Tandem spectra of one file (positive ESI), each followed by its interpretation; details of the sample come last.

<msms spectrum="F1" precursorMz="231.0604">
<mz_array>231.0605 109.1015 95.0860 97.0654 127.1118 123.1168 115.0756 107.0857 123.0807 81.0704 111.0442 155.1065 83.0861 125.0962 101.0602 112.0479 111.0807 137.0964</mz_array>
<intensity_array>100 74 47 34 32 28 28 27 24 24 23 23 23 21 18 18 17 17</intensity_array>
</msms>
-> Fragments with one fitting formula: 101.0602 C5H9O2+. Tentative formulas, best first: C10H16O2PS+ (score 0.16, explains 92%). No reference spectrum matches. RT 359 s.

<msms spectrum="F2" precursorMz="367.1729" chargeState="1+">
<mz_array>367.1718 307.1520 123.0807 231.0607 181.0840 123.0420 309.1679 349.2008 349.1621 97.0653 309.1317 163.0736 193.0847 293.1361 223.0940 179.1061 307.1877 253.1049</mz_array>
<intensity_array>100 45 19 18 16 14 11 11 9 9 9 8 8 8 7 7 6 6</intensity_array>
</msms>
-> Losses from the precursor: C2H4O2 to 307.1520. Tentative composition C17H28NaO7+. RT 396 s.

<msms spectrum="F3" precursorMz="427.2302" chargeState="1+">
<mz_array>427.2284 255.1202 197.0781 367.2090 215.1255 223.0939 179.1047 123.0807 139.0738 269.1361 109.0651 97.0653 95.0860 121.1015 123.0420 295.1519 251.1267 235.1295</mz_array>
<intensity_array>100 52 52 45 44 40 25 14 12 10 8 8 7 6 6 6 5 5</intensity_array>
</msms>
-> Losses from the precursor: C2H4O2 to 367.2090. Fragments with one fitting formula: 109.0651 C7H9O+, 97.0653 C6H9O+, 95.0860 C7H11+. Tentative formulas, best first: C20H36NaO8+ (score 0.22, explains 91%). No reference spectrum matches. RT 437 s.

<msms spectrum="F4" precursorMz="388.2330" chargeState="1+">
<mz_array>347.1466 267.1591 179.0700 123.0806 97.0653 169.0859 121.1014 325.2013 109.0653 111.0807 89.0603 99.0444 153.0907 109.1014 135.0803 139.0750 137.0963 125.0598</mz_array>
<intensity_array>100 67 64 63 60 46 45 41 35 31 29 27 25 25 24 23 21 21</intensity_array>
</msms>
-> Tentative composition C19H34NO7+. RT 442 s.

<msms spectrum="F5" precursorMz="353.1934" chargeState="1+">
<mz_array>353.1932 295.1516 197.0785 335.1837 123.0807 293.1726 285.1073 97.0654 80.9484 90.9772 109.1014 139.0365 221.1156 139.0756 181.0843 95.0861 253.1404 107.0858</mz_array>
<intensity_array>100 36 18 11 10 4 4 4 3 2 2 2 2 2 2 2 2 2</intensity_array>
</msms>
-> Losses from the precursor: H2O to 335.1837, C2H4O2 to 293.1726. C17H30NaO6+; most likely C17H30O6 as [M+Na]+. No structure assigned. RT 433 s.

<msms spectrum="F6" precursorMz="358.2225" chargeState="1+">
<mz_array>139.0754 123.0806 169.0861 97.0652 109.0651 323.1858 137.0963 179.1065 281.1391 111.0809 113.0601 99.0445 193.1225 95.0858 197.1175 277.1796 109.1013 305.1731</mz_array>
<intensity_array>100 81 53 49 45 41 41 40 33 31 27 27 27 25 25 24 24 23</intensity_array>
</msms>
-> Losses from the precursor: H2O + NH3 to 323.1858. C18H32NO6+; most likely C18H28O6 as [M+NH4]+. No structure assigned. RT 435 s.

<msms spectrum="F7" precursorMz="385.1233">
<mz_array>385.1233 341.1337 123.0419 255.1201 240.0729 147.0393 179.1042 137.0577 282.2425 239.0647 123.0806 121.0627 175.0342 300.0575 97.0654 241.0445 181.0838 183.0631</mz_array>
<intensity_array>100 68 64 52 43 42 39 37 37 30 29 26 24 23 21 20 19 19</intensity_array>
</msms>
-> Losses from the precursor: CO2 to 341.1337. Tentative composition C15H18N6NaO5+. RT 454 s.

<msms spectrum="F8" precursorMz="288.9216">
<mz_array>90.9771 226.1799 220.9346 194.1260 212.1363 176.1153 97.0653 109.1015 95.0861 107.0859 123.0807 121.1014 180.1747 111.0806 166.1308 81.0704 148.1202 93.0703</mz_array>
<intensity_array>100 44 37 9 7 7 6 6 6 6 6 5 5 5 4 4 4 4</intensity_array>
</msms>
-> No formula scored well. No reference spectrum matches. RT 446 s.

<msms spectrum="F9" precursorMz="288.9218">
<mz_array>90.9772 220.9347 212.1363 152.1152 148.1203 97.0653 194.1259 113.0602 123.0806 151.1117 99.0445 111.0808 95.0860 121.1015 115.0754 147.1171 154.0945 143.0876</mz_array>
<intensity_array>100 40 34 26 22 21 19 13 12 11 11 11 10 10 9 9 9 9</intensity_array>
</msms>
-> No formula scored well. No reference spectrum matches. RT 398 s.

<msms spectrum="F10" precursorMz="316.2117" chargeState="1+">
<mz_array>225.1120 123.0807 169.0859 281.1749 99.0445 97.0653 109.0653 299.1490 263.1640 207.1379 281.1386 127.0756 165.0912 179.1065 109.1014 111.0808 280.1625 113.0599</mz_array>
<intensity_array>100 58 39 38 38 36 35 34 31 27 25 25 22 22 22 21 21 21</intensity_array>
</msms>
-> Losses from the precursor: H2O + NH3 to 281.1749. C16H30NO5+; most likely C16H26O5 as [M+NH4]+. No structure assigned. RT 444 s.

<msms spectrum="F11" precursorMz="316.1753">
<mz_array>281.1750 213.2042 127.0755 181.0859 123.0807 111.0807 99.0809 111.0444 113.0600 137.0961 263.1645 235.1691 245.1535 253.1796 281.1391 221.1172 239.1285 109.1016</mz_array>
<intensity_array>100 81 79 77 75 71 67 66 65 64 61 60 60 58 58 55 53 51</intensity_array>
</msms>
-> Losses from the precursor: H2O + NH3 to 281.1391. Composition C15H26NO6+; not identified further. RT 426 s.

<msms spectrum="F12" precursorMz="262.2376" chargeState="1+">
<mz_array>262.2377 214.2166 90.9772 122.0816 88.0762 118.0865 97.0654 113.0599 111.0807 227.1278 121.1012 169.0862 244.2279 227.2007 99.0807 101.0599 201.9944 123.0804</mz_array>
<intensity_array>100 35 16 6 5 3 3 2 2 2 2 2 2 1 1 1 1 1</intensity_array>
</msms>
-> Tentative composition C14H32NO3+. RT 443 s.
Structure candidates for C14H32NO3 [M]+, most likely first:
  CCCCCCCCCC[N+](O)(CCO)CCO (in silico) (14%)
  something else (86%)

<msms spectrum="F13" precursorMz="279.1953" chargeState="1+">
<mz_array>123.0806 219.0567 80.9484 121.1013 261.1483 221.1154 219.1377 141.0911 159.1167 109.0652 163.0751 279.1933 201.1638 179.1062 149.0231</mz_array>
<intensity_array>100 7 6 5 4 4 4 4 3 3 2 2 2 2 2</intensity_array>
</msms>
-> Tentative formulas, best first: C17H27O3+ (score 0.62, explains 75%). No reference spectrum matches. RT 430 s.

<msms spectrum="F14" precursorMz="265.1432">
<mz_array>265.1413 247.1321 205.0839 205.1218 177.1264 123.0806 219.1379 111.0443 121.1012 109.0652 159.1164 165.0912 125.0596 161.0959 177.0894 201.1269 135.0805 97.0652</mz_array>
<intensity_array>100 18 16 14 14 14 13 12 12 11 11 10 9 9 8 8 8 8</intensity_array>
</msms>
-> Losses from the precursor: CH2O2 to 219.1379, C2H4O2 to 205.1218, CH2O2 + H2O to 201.1269. Fragments with one fitting formula: 111.0443 C6H7O2+, 109.0652 C7H9O+, 97.0652 C6H9O+. No formula scored well. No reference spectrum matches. RT 362 s.

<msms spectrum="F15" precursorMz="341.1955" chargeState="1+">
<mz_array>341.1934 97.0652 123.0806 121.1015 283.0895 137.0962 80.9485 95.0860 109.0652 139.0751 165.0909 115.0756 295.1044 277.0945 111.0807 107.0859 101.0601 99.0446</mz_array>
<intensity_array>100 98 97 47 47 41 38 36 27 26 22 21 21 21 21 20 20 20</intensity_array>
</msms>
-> Fragments with one fitting formula: 115.0756 C6H11O2+, 111.0807 C7H11O+, 109.0652 C7H9O+, 107.0859 C8H11+, 101.0601 C5H9O2+, 99.0446 C5H7O2+, 97.0652 C6H9O+, 95.0860 C7H11+. Tentative formulas, best first: C18H29O6+ (score 0.83, explains 80%). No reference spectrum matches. RT 419 s.

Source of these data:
Instrument: Q Exactive
Run type: blank
Method: IODA acquisition, positive mode
Title: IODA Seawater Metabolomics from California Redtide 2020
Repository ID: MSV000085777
